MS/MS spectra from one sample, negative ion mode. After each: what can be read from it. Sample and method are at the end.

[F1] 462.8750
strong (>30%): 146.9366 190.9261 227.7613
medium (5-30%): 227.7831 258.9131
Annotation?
Reads as inorganic or metal-containing ion. Observed at 15.7 min. Collision energy 25.

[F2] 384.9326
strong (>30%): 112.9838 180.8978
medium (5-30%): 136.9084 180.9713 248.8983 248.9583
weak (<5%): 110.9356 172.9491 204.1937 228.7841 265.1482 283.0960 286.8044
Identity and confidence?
Reads as inorganic or metal-containing ion. Observed at 15.7 min. Collision energy 25.

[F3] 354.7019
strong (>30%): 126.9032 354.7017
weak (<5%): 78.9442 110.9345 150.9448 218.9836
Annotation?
Reads as inorganic or metal-containing ion. Observed at 15.7 min. Collision energy 25.

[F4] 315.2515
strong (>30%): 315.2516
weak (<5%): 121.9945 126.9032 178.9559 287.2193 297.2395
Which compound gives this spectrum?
Best ion formula, uncertain: C18H35O4-. This scan alone may not settle the call. Observed at 15.7 min. Collision energy 25.

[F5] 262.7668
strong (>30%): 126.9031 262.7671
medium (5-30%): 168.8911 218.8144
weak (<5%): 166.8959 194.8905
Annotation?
Reads as inorganic or metal-containing ion. Observed at 15.7 min. Collision energy 25.

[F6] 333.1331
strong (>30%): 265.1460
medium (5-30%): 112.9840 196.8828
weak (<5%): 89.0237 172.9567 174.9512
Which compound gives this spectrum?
Likely formula C12H26O4S ([M-H+HCOONa]-, ion C13H26NaO6S-). Another ion of the same compound would help confirm this. Observed at 15.7 min. Collision energy 25.
Peaks: 112.9840 C2H2NaO4-; 265.1460 C12H25O4S- (CHNaO2 lost)

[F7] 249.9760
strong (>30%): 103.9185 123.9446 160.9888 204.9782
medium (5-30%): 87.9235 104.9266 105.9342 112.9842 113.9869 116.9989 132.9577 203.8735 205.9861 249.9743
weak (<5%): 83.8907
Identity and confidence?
Reads as inorganic or metal-containing ion. Observed at 15.7 min. Collision energy 25.

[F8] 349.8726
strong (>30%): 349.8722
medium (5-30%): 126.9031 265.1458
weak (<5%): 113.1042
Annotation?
Reads as inorganic or metal-containing ion. This scan alone may not settle the call. Observed at 15.8 min. Collision energy 25.

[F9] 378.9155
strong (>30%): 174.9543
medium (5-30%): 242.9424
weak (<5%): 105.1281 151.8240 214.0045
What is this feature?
Reads as inorganic or metal-containing ion. The spectrum may be mixed. Observed at 15.8 min. Collision energy 25.

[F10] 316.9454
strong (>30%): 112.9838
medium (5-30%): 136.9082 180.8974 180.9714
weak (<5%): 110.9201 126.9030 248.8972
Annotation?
Reads as inorganic or metal-containing ion. Observed at 15.8 min. Collision energy 25.

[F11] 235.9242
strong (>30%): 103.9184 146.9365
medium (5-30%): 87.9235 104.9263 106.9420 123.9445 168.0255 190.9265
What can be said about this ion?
Reads as inorganic or metal-containing ion. Observed at 15.8 min. Collision energy 25.

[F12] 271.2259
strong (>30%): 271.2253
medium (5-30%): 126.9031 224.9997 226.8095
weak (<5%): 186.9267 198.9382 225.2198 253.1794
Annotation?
Best ion formula, uncertain: C16H31O3-. Observed at 15.8 min. Collision energy 25.

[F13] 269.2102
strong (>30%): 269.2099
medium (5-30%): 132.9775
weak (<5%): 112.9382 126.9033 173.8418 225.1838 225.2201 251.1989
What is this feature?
Best ion formula, uncertain: C16H29O3-. This scan alone may not settle the call. Observed at 15.8 min. Collision energy 25.

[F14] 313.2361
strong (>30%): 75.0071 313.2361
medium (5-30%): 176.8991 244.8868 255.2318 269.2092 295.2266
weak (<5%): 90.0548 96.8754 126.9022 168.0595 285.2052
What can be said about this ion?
Best ion formula, uncertain: C18H33O4-. Observed at 15.8 min. Collision energy 25.

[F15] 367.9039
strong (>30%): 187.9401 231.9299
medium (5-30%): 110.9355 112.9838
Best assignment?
Reads as inorganic or metal-containing ion. Observed at 15.8 min. Collision energy 25.

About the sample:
Species: Mus musculus
Mass spectrometer: Thermo Q Exactive Plus Orbitrap
Study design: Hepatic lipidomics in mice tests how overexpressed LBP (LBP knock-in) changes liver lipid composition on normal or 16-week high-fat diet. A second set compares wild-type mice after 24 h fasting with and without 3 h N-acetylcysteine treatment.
Treatment: high-fat diet
Method: negative mode, reversed phase C18
Time: 16 weeks
Genotype: LBP overexpression knock-in (LBP KI/KI)
Material: liver
Project: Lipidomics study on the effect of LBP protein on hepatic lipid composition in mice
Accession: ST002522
